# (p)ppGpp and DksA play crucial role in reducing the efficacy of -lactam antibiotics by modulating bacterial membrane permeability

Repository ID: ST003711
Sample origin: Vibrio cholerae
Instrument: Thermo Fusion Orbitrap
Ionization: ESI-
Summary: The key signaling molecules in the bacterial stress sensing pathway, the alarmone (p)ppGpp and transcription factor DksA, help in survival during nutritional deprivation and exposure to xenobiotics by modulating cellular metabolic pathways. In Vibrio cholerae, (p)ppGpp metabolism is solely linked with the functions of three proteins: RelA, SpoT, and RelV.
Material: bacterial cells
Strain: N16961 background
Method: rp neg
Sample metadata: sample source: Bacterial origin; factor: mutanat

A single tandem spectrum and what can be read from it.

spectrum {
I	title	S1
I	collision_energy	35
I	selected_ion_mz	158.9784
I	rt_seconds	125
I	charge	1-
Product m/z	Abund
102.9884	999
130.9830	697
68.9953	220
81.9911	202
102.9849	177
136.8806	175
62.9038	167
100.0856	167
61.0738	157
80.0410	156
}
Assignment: Likely magnesium adduct ion: MgC3H3O6-. (p = 0.64)
